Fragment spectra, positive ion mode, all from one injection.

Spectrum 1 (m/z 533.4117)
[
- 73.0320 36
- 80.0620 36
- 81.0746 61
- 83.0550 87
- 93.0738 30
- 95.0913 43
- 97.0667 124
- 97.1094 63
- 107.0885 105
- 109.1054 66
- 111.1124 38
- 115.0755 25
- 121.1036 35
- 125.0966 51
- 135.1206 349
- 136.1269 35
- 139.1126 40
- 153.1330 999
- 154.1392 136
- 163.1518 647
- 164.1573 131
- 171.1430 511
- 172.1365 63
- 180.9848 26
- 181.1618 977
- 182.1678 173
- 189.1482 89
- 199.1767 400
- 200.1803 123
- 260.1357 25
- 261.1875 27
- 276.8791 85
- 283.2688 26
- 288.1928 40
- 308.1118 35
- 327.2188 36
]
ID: Best ion formula, uncertain: C33H55O5+. What was isolated is the M+2 isotope of that ion. Retention time: 5.7 min.

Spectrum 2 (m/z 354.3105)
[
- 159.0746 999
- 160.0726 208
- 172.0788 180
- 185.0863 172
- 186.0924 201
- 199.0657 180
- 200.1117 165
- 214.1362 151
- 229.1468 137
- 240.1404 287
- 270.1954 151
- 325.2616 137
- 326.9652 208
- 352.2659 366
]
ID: Best ion formula, uncertain: C23H41NNa+. This ion alone may not settle the call. Retention time: 5.7 min.

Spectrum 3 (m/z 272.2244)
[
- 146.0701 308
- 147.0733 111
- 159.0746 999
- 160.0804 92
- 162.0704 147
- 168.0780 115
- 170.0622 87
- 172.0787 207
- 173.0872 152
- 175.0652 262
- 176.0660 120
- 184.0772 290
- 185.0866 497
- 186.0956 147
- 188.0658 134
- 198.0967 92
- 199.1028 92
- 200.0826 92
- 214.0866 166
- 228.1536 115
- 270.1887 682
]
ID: Best ion formula, uncertain: C15H30NO3+. This scan alone may not settle the call. Much of the strong signal is not assigned to this ion. Retention time: 7.2 min.

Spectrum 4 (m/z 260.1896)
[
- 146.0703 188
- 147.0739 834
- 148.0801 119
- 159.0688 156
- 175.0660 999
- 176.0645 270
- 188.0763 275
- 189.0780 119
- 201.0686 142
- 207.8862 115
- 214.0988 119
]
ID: Probably not a sample metabolite as such: calcium adduct ion, CaC12H30NO2+. Estimated probability 0.53. Retention time: 7.4 min.

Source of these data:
Source: Pseudomonas aeruginosa
Instrument: microTOF LC
Extract: ethyl acetate/methanol
Strain: PA14
Genotype: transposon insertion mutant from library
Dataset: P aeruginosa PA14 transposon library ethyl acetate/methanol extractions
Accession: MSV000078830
